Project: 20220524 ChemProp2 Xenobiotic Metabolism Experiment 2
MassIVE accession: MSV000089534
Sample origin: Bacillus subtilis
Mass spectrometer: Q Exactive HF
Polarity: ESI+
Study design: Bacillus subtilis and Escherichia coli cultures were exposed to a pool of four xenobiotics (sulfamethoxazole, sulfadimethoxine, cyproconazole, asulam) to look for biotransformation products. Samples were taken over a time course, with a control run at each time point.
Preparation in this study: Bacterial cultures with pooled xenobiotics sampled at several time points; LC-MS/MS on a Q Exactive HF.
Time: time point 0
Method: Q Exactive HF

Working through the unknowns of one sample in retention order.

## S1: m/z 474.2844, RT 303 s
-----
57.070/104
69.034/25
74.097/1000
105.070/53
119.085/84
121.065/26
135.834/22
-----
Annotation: Ranked ion formulas (unconfirmed): C27H40NO6+, score 0.83. Under C27H40NO6+: fragments: 119.085 C9H11+, 105.070 C8H9+, 74.097 C4H12N+, 57.070 C4H9+.

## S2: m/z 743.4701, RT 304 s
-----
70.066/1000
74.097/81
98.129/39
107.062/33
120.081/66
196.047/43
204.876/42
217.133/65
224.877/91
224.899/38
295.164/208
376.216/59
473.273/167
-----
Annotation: Small ions: 120.081 C8H10N+, 74.097 C4H12N+.

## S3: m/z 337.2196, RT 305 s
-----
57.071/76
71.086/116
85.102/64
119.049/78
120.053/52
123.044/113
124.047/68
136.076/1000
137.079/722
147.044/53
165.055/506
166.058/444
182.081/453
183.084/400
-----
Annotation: [M+H]+ of C19H29NO4, probably C10:0 N-Acyl Tyrosine, CCCCCCCCCC(=O)NC(Cc1ccc(O)cc1)C(=O)O. What was isolated is the M+1 isotope of that ion.

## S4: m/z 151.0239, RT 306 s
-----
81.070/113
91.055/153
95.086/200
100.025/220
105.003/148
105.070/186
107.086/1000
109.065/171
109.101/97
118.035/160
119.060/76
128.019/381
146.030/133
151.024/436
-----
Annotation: No confident match or formula.

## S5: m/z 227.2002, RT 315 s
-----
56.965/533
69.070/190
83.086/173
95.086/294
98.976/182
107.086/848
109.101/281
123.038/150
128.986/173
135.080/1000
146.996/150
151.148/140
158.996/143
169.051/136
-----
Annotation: Ion formula C14H27O2+; adduct and structure open. A better scan would help confirm this. Some main peaks are unassigned, so the spectrum may be mixed.

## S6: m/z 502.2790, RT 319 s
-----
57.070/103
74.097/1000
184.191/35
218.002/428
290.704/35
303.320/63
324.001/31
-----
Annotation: Small ions: 74.097 C4H12N+, 57.070 C4H9+.

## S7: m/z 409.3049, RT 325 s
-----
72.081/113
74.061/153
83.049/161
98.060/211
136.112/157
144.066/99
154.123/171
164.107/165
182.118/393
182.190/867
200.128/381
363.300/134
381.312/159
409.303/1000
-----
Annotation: Neutral losses: CO to 381.312, CH2O2 to 363.300. Ranked ion formulas (unconfirmed): C23H41N2O4+, score 0.72. If right, neutral C23H40N2O4, [M+H]+. Under C23H41N2O4+: fragments: 381.312 C22H41N2O3+, 363.300 C22H39N2O2+, 200.128 C10H18NO3+, 182.190 C12H24N+, 182.118 C10H16NO2+, 164.107 C10H14NO+, 154.123 C9H16NO+, 144.066 C6H10NO3+, 136.112 C9H14N+, 98.060 C5H8NO+, 83.049 C5H7O+, 74.061 C3H8NO+, 72.081 C4H10N+.

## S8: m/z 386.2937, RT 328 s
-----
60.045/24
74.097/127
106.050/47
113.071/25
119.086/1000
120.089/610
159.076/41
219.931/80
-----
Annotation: Small ions: 119.086 C9H11+, 74.097 C4H12N+.

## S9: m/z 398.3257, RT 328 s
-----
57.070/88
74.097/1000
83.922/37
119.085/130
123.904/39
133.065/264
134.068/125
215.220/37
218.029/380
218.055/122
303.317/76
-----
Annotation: Small ions: 119.085 C9H11+, 57.070 C4H9+.

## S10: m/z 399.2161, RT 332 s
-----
57.071/31
74.097/136
90.085/31
119.086/1000 C9H11+
133.065/63 C9H9O+
137.175/28
218.150/59
218.177/303
303.336/77
-----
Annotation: Tentative composition C24H31O5+.

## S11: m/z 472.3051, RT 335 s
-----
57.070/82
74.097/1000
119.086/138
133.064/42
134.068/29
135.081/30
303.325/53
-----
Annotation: Ranked ion formulas (unconfirmed): C28H42NO5+, score 0.89. Under C28H42NO5+: main product ions: 133.064 C9H9O+, 119.086 C9H11+, 74.097 C4H12N+, 57.070 C4H9+.

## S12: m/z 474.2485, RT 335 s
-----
57.070/33
74.097/416
111.044/59 C6H7O2+
119.086/1000 C9H11+
129.054/40 C6H9O3+
135.080/79 C9H11O+
164.082/30
204.029/32
241.897/29
314.674/32
344.315/33
374.006/31
419.848/31
-----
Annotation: Tentative composition C26H36NO7+.

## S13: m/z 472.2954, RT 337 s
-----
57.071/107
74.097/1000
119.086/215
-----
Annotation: Ranked ion formulas (unconfirmed): C30H38N3O2+, score 0.58. If right, neutral C30H37N3O2, [M+H]+. Under C30H38N3O2+: main product ions: 119.086 C9H11+, 74.097 C4H12N+, 57.071 C4H9+.

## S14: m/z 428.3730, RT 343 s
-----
56.977/49
57.070/141 C4H9+
74.097/1000 C4H12N+
135.050/48
220.003/169
220.030/217
-----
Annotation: Tentative composition C25H50NO4+.

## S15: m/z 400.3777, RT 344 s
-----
57.070/206 C4H9+
74.097/1000 C4H12N+
115.952/60
119.086/690 C9H11+
120.089/162
135.080/87 C9H11O+
215.838/63
218.216/210
218.243/504
303.328/142
387.065/65
-----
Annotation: Tentative composition C24H50NO3+.

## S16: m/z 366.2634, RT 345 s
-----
57.071/136 C4H9+
74.097/1000 C4H12N+
89.059/25
161.039/23
182.190/36
218.753/128
279.930/24
303.338/28
-----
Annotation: Tentative composition C21H36NO4+.

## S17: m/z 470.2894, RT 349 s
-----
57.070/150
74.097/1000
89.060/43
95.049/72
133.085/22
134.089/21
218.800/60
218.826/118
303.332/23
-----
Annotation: Ranked ion formulas (unconfirmed): C28H40NO5+, score 0.53. If right, neutral C28H39NO5, [M+H]+. Under C28H40NO5+: main product ions: 95.049 C6H7O+, 74.097 C4H12N+, 57.070 C4H9+.

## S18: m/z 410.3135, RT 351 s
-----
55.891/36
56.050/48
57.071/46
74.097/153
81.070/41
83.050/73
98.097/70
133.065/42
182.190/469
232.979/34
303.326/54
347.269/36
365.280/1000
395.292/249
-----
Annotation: Small ions: 98.097 C6H12N+, 83.050 C5H7O+.

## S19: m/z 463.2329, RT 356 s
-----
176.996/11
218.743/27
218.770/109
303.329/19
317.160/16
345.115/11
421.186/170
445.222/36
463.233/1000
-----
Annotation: Neutral losses: H2O to 445.222, C3H6 to 421.186.

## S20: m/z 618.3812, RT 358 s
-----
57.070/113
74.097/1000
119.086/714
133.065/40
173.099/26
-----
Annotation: Small ions: 119.086 C9H11+, 74.097 C4H12N+.

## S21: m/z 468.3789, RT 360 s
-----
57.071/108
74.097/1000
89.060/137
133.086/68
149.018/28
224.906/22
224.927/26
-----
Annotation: Ranked ion formulas (unconfirmed): C26H50N3O4+, score 0.72. If right, neutral C26H49N3O4, [M+H]+. Under C26H50N3O4+: fragments: 74.097 C4H12N+, 57.071 C4H9+.

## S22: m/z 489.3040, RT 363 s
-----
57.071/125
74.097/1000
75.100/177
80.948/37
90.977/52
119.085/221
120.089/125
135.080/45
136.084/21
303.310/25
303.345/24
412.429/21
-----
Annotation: Small ions: 119.085 C9H11+, 74.097 C4H12N+.

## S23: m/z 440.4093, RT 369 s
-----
57.070/101 C4H9+
74.097/1000 C4H12N+
303.318/65
-----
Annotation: Tentative composition C27H54NO3+.

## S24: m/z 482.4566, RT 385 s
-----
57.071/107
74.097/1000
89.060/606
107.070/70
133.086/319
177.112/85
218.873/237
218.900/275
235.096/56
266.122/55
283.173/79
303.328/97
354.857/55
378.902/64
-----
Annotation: Small ions: 133.086 C6H13O3+, 89.060 C4H9O2+, 74.097 C4H12N+. Commonly read as 133.086 (polyethylene glycol unit), 89.060 (polyethylene glycol unit), though other structures fit.

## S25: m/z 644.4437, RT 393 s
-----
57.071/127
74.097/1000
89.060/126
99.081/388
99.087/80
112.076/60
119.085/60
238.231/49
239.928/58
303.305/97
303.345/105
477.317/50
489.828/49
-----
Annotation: Small ions: 112.076 C6H10NO+, 99.081 C6H11O+, 89.060 C4H9O2+, 74.097 C4H12N+.

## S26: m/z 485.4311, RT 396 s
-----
57.070/108 C4H9+
74.097/1000 C4H12N+
95.964/39
116.107/38
128.071/276 C6H10NO2+
133.101/45 C10H13+
218.746/119
218.773/244
-----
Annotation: Tentative composition C28H57N2O4+. This ion alone may not settle the call.

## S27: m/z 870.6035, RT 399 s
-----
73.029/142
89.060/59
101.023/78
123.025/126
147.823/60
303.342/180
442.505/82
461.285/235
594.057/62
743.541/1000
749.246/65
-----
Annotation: Small ions: 101.023 C4H5O3+, 89.060 C4H9O2+.

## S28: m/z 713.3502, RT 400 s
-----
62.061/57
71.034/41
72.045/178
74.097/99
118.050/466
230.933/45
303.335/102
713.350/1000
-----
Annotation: Small ions: 118.050 C4H8NO3+, 74.097 C4H12N+.

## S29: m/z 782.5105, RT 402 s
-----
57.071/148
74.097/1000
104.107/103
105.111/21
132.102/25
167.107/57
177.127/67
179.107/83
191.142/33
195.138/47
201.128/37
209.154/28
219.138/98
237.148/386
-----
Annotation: Small ions: 167.107 C10H15O2+, 104.107 C5H14NO+.
